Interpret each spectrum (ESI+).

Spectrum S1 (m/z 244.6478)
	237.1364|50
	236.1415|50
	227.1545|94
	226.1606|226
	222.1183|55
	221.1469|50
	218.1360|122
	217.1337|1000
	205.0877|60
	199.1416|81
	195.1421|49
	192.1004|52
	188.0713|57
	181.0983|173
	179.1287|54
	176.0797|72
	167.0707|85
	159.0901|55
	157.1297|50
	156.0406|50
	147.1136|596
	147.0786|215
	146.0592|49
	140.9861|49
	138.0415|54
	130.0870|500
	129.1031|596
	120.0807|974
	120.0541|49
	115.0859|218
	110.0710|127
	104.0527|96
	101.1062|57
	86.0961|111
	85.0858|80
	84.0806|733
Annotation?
No annotation. Retention 0.8 min.

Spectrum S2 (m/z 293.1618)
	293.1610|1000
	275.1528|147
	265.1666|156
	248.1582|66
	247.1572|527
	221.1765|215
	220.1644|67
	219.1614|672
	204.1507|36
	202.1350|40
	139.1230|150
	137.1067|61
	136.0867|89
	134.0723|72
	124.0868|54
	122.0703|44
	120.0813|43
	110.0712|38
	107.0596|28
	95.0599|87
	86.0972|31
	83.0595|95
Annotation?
The ion is C14H21N4O3+. Retention 0.8 min.

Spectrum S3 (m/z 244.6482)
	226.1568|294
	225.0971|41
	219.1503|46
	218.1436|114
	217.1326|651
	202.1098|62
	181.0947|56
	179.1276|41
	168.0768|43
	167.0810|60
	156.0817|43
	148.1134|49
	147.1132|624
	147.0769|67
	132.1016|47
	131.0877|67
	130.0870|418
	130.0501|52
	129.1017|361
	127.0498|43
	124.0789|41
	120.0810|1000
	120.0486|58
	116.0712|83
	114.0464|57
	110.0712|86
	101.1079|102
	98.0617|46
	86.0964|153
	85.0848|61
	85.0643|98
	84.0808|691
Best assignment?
Not annotated. Retention 0.8 min.

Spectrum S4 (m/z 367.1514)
	367.1512|92 precursor
	350.1408|124
	349.1410|1000 C17H21N2O6+ loss of H2O
	333.1180|53
	332.1143|349 C17H18NO6+ loss of H2O + NH3
	331.1278|150 C17H19N2O5+ loss of 2 H2O
	303.1359|93 C16H19N2O4+ loss of CH2O2 + H2O
	296.0954|58
	277.1266|52
	276.1235|262 C15H18NO4+ loss of C2H5NO3
	271.1121|65
	258.1096|110 C12H18O6+•
	251.1512|109 C14H21NO3+•
	247.1075|62 C13H15N2O3+ loss of C4H8O4
	230.1019|62
	229.0976|785 C13H13N2O2+ loss of C4H10O5
	223.1546|82
	218.0665|220 C8H12NO6+ loss of C9H11NO
	205.1006|71 C16H13+ loss of CH10N2O7
	202.0869|76 C12H12NO2+ loss of C5H11NO5
	189.0752|100
	188.0711|557 C11H10NO2+ loss of C6H13NO5
	183.0908|108 C12H11N2+ loss of C5H12O7
	172.0621|53
	170.0596|102 C11H8NO+ loss of C6H15NO6
	168.0805|87 C12H10N+ loss of C5H13NO7
	156.0808|171 C11H10N+
	146.0600|448 C9H8NO+
	144.0800|331 C10H10N+
	143.0729|104 C10H9N+•
	132.0810|113 C9H10N+
	131.0342|77 C5H7O4+
	130.0655|299 C9H8N+
	118.0660|247 C8H8N+
	117.0575|62
	110.0725|87
Which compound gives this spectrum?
Likely 1-beta-D-Glucopyranosyl-L-tryptophan, NC(Cc1cn(C2OC(CO)C(O)C(O)C2O)c2ccccc12)C(=O)O or a close isomer (C17H22N2O7, [M+H]+). Retention 0.8 min.
Structure candidates for C17H22N2O7 [M+H]+, most likely first: Tryptophan 2-C-mannoside, NC(Cc1c(C2OC(CO)C(O)C(O)C2O)[nH]c2ccccc12)C(=O)O: 30%; 1-beta-D-Glucopyranosyl-L-tryptophan, NC(Cc1cn(C2OC(CO)C(O)C(O)C2O)c2ccccc12)C(=O)O: 22%; O=C(O)C1Cc2c([nH]c3ccccc23)C(C(O)C(O)C(O)C(O)CO)N1: 3%; not listed: 45%

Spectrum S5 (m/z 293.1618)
	293.1614|1000 precursor
	275.1518|170 C14H19N4O2+ loss of H2O
	265.1667|178 C13H21N4O2+ loss of CO
	249.1694|41 C13H21N4O+ loss of CO2
	248.1584|57
	247.1554|562 C13H19N4O+ loss of CH2O2
	247.1115|42
	221.1765|248 C12H21N4+ loss of C2O3
	220.1650|67
	219.1615|744
	162.0915|36 C10H12NO+ loss of C4H9N3O2
	139.1228|153 C8H15N2+ loss of C6H6N2O3
	137.1072|64 C8H13N2+ loss of C6H8N2O3
	136.0878|86
	134.0706|69 C7H8N3+ loss of C7H13NO3
	124.0879|38
	110.0721|31 C5H8N3+ loss of C9H13NO3
	95.0605|75 C5H7N2+ loss of C9H14N2O3
	86.0965|37 C5H12N+
	83.0603|82 C4H7N2+
What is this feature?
The ion is C14H21N4O3+. Likely class: Carboxylic acids and derivatives. Retention 0.9 min.
Structure candidates for C14H20N4O3 [M+H]+, most likely first: CC(C)CC1NC=CN(C(Cc2cnc[nH]2)C(=O)O)C1=O (in silico): 10%; not listed: 90%

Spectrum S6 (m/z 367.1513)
	350.1434|85
	349.1413|1000 C17H21N2O6+ loss of H2O
	333.1169|60
	332.1140|580 C17H18NO6+ loss of H2O + NH3
	331.1312|268
	303.1320|79 C16H19N2O4+ loss of CH2O2 + H2O
	276.1253|312
	271.1079|79 C15H15N2O3+ loss of C2H8O4
	258.1128|114 C15H16NO3+ loss of C2H7NO4
	251.1526|118 C14H21NO3+•
	230.0984|125
	229.1571|79 C16H21O+ loss of CH2N2O6
	229.0984|949 C13H13N2O2+ loss of C4H10O5
	223.1536|97
	218.0665|102 C8H12NO6+ loss of C9H11NO
	217.0954|85 C12H13N2O2+ loss of C5H10O5
	205.0987|55
	202.0813|54
	188.0704|595 C11H10NO2+ loss of C6H13NO5
	183.0928|71 C12H11N2+ loss of C5H12O7
	170.0602|84 C11H8NO+ loss of C6H15NO6
	168.0789|71
	167.0712|60 C9H11O3+
	156.0822|237
	154.0479|54
	147.0602|58
	146.0604|416 C9H8NO+
	145.0817|56
	144.0808|312 C10H10N+
	143.0717|81
	132.0808|132 C9H10N+
	130.0646|290 C9H8N+
	129.0708|65 C10H9+
	118.0636|220
	115.0552|65 C9H7+
	110.0718|63
Best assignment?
Likely 1-beta-D-Glucopyranosyl-L-tryptophan, NC(Cc1cn(C2OC(CO)C(O)C(O)C2O)c2ccccc12)C(=O)O or a close isomer (C17H22N2O7, [M+H]+). Retention 0.9 min.
Structure candidates for C17H22N2O7 [M+H]+, most likely first: Tryptophan 2-C-mannoside, NC(Cc1c(C2OC(CO)C(O)C(O)C2O)[nH]c2ccccc12)C(=O)O: 30%; 1-beta-D-Glucopyranosyl-L-tryptophan, NC(Cc1cn(C2OC(CO)C(O)C(O)C2O)c2ccccc12)C(=O)O: 22%; O=C(O)C1Cc2c([nH]c3ccccc23)C(C(O)C(O)C(O)C(O)CO)N1: 3%; not listed: 45%

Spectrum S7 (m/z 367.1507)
	367.1460|75 precursor
	350.1475|107 C17H22N2O6+•
	349.1396|1000 C17H21N2O6+ loss of H2O
	333.1245|100
	332.1099|305
	331.1293|257 C17H19N2O5+ loss of 2 H2O
	303.1335|161 C16H19N2O4+ loss of CH2O2 + H2O
	276.1233|296 C15H18NO4+ loss of C2H5NO3
	258.1077|164 C12H18O6+•
	251.1529|108 C14H21NO3+•
	240.1019|68 C15H14NO2+ loss of C2H9NO5
	230.1013|91
	229.0977|914 C13H13N2O2+ loss of C4H10O5
	223.1552|80
	218.0645|97 C8H12NO6+ loss of C9H11NO
	205.0986|85
	189.0744|130
	188.0710|818 C11H10NO2+ loss of C6H13NO5
	183.0911|112 C12H11N2+ loss of C5H12O7
	172.0603|170 C7H10NO4+ loss of C10H13NO3
	170.0596|140 C11H8NO+ loss of C6H15NO6
	168.0825|123
	159.0900|94
	156.0806|263 C11H10N+
	146.0588|536 C9H8NO+
	144.0802|414 C10H10N+
	143.0692|76 C7H11O3+
	142.0661|148 C10H8N+
	132.0797|110 C9H10N+
	130.0646|419 C9H8N+
	129.1020|81 C6H13N2O+
	118.0640|271 C8H8N+
	117.0626|83
	110.0706|182
	86.0968|77 C5H12N+
	84.0434|118 C4H6NO+
What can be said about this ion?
Likely 1-beta-D-Glucopyranosyl-L-tryptophan, NC(Cc1cn(C2OC(CO)C(O)C(O)C2O)c2ccccc12)C(=O)O or a close isomer (C17H22N2O7, [M+H]+). Retention 0.9 min.
Structure candidates for C17H22N2O7 [M+H]+, most likely first: Tryptophan 2-C-mannoside, NC(Cc1c(C2OC(CO)C(O)C(O)C2O)[nH]c2ccccc12)C(=O)O: 30%; 1-beta-D-Glucopyranosyl-L-tryptophan, NC(Cc1cn(C2OC(CO)C(O)C(O)C2O)c2ccccc12)C(=O)O: 22%; O=C(O)C1Cc2c([nH]c3ccccc23)C(C(O)C(O)C(O)C(O)CO)N1: 3%; not listed: 45%

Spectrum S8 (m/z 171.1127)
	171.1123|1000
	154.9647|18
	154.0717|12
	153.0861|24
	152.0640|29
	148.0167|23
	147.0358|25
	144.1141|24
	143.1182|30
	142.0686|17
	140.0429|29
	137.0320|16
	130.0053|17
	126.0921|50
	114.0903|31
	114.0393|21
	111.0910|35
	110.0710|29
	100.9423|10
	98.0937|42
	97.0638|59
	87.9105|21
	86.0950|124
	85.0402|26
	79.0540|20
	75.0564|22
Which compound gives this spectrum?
Ion C8H15N2O2+, likely [M+H]+ of C8H14N2O2; structure open. Retention 0.9 min.

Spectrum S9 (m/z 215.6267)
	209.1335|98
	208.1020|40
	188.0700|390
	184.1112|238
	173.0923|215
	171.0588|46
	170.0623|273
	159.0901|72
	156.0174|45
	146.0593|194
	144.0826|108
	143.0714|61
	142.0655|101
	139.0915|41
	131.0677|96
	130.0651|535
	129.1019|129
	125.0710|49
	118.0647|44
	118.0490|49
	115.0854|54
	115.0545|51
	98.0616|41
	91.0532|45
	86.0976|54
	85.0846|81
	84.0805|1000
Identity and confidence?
No annotation. Retention 1.0 min.

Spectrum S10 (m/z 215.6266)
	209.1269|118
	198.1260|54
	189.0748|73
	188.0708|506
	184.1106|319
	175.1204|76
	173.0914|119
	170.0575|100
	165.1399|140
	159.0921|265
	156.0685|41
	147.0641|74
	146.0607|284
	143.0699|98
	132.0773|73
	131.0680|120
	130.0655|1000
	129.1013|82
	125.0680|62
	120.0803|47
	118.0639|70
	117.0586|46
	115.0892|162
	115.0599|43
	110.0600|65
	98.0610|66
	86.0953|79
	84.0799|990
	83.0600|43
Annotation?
Unknown. Retention 1.0 min.

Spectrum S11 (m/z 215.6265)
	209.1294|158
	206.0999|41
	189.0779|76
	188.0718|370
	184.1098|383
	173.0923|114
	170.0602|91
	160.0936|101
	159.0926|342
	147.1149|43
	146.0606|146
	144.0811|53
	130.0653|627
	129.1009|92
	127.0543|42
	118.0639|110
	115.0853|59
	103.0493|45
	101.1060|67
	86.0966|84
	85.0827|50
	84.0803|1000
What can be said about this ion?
Unassigned. Retention 1.0 min.

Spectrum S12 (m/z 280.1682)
	264.1563|60
	257.1800|60
	256.1621|75
	254.1671|63
	244.1655|795 C11H22N3O3+ loss of H4S
	235.1069|74
	217.1381|96 C10H21N2OS+ loss of CH5NO2
	215.1421|88
	190.0797|79
	181.1396|59
	170.0561|72
	169.1317|254
	167.0810|99
	166.0972|60 C8H12N3O+ loss of C3H14O2S
	166.0811|65
	158.0147|63
	156.0766|87
	153.1003|124
	148.1180|96
	147.1141|234
	141.1040|162
	136.0749|135 C8H10NO+ loss of C3H16N2O2S
	130.0851|131 C6H12NO2+ loss of C5H14N2OS
	130.0685|126 C6H12NS+ loss of C5H14N2O3
	130.0477|78
	129.1008|200
	120.0785|63
	116.0702|113 C5H10NO2+ loss of C6H16N2OS
	105.0387|62
	104.0513|87
	101.1072|100 C5H13N2+ loss of C6H13NO3S
	87.1005|166
	87.0525|74
	86.0964|1000 C5H12N+ loss of C6H14N2O3S
	84.0811|260 C5H10N+ loss of C6H16N2O3S
	84.0449|93 C4H6NO+ loss of C7H20N2O2S
Which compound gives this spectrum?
Ion formula probably C11H26N3O3S+. This ion alone may not settle the call. Retention 1.0 min.

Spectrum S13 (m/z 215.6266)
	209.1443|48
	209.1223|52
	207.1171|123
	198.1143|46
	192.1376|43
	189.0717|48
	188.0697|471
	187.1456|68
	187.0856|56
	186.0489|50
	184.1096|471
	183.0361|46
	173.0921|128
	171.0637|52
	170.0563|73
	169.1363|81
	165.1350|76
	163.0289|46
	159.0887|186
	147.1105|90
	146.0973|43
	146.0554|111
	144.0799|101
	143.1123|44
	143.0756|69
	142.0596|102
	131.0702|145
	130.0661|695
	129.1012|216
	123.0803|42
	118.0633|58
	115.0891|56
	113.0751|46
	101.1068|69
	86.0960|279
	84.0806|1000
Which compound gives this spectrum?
Not annotated. Retention 1.0 min.

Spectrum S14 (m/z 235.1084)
	235.1079|707 precursor
	208.1204|41
	207.1133|504 C11H15N2O2+ loss of CO
	190.1246|115
	189.1034|125 C11H13N2O+ loss of CH2O2
	162.0909|113 C10H12NO+ loss of C2H3NO2
	160.0777|73
	144.0806|90 C10H10N+ loss of C2H5NO3
	132.0784|47
	121.0827|82
	120.0809|1000 C8H10N+ loss of C4H5NO3
	110.0712|42
	91.0544|116 C7H7+ loss of C5H8N2O3
	86.0981|69
	84.0817|41 C5H10N+ loss of C7H5NO3
Which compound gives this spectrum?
Likely CYCLO(-PHE-SER), O=C1NC(Cc2ccccc2)C(=O)NC1CO or a close isomer (C12H14N2O3, [M+H]+). Retention 1.0 min.
Structure candidates for C12H14N2O3 [M+H]+, most likely first: CYCLO(-PHE-SER), O=C1NC(Cc2ccccc2)C(=O)NC1CO: 72%; not listed: 28%

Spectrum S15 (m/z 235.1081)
	235.1077|717 precursor
	207.1132|475 C11H15N2O2+ loss of CO
	189.1026|64 C11H13N2O+ loss of CH2O2
	162.0919|131 C10H12NO+ loss of C2H3NO2
	144.0811|53 C10H10N+ loss of C2H5NO3
	121.0833|64
	120.0808|1000 C8H10N+ loss of C4H5NO3
	103.0526|45
	91.0529|68 C7H7+ loss of C5H8N2O3
	86.0950|41
What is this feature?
Likely CYCLO(-PHE-SER), O=C1NC(Cc2ccccc2)C(=O)NC1CO or a close isomer (C12H14N2O3, [M+H]+). Retention 1.0 min.
Structure candidates for C12H14N2O3 [M+H]+, most likely first: CYCLO(-PHE-SER), O=C1NC(Cc2ccccc2)C(=O)NC1CO: 73%; not listed: 27%

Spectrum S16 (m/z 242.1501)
	242.1504|44 precursor
	226.1273|138
	225.1233|1000 C11H17N2O3+ loss of NH3
	198.1336|108
	197.1289|882 C10H17N2O2+ loss of CH3NO
	129.0653|174 C5H9N2O2+ loss of C6H11NO
	87.1007|47
	86.0956|346 C5H12N+ loss of C6H8N2O3
	84.0446|284 C4H6NO+ loss of C7H14N2O2
Identity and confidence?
[M+H]+ of C11H19N3O3; a weak lead is CC(C)CC1NC(=O)C(CCC(N)=O)NC1=O or something close to it. Likely class: Carboxylic acids and derivatives. Retention 1.0 min.
Structure candidates for C11H19N3O3 [M+H]+, most likely first: CC(C)CC1NC(=O)C(CCC(N)=O)NC1=O: 62%; 3-(5-butan-2-yl-3,6-dioxopiperazin-2-yl)propanamide, CCC(C)C1NC(=O)C(CCC(N)=O)NC1=O (in silico): 3%; not listed: 35%

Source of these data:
Study organism: Homo sapiens
Acquired on: maXis
Method: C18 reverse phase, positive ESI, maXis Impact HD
Extract: SPE, 100% methanol elution
Medium: tryptic soy broth
Setting: anaerobic
Strain: Bifidobacterium adolescentis L2-32
Material: culture supernatant
Title: HMP cultures full set
Tags: bacteria, cultures, gut
